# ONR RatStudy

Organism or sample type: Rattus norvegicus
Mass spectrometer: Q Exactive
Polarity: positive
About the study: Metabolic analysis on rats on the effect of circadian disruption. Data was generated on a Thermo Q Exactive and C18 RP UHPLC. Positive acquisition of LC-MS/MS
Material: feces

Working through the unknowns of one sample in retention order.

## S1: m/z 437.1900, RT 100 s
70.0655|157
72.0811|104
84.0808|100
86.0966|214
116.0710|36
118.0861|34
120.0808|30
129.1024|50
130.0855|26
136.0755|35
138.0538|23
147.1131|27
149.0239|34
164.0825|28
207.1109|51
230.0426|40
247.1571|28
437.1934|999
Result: Small ions: 120.0808 C8H10N+, 118.0861 C5H12NO2+, 116.0710 C5H10NO2+, 86.0966 C5H12N+, 84.0808 C5H10N+, 72.0811 C4H10N+, 70.0655 C4H8N+. Commonly read as 86.0966 (leucine or isoleucine immonium), 84.0808 (lysine or pipecolate immonium), 70.0655 (proline immonium), though other structures fit.

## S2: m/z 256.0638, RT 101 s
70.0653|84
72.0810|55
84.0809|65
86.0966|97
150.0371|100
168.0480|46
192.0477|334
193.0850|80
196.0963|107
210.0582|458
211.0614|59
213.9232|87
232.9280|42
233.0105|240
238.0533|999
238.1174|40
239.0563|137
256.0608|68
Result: Likely formula C11H13NO4S ([M+H]+, ion C11H14NO4S+).
Annotated peaks: 256.0608: C11H14NO4S+ precursor; 238.0533: C11H12NO3S+; 210.0582: C10H12NO2S+; 196.0963: C10H14NO3+; 193.0850: C11H13O3+; 192.0477: C10H10NOS+; 168.0480: C8H10NOS+; 150.0371: C8H8NS+; 84.0809: C5H10N+; 72.0810: C4H10N+; 70.0653: C4H8N+

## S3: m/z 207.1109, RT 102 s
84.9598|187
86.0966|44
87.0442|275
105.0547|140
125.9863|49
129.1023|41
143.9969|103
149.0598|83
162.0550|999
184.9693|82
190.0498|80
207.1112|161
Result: Best ion formula, uncertain: C9H16N2NaO2+. Another ion of the same compound would help confirm this. Much of the strong signal is not assigned to this ion.

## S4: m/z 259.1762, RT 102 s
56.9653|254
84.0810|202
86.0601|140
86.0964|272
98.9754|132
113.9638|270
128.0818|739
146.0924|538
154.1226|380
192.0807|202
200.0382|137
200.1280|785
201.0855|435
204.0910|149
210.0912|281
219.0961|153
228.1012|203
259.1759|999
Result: Likely formula C11H22N4O3 ([M+H]+, ion C11H23N4O3+). Class: Carboxylic acids and derivatives. A better scan would help confirm this.
Annotated peaks: 259.1759: C11H23N4O3+ precursor; 200.1280: C10H18NO3+; 154.1226: C9H16NO+; 146.0924: C5H12N3O2+; 128.0818: C5H10N3O+; 86.0964: C5H12N+; 86.0601: C4H8NO+; 84.0810: C5H10N+

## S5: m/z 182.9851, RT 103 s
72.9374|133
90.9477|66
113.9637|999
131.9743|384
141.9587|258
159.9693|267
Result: Likely inorganic or metal-containing ion.

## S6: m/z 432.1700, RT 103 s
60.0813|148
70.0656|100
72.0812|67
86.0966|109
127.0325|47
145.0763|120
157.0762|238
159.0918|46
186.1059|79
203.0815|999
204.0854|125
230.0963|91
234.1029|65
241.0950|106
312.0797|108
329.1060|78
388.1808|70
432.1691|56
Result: Small ions: 157.0762 C10H9N2+, 86.0966 C5H12N+, 72.0812 C4H10N+, 70.0656 C4H8N+, 60.0813 C3H10N+. Candidate ion formulas, none certain: C20H26N5O4S+ 0.23.

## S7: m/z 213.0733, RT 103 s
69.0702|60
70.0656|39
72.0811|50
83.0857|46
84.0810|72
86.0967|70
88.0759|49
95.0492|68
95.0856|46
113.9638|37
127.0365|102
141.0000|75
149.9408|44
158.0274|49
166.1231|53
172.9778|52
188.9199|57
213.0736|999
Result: Small ions: 83.0857 C6H11+, 70.0656 C4H8N+, 69.0702 C5H9+. Commonly read as 70.0656 (proline immonium), though other structures fit.

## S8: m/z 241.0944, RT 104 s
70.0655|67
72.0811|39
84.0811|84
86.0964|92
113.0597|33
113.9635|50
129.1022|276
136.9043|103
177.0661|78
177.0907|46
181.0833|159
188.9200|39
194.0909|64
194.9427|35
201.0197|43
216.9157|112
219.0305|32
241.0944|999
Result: Best ion formula, uncertain: C12H14N2NaO2+. Another ion of the same compound would help confirm this.
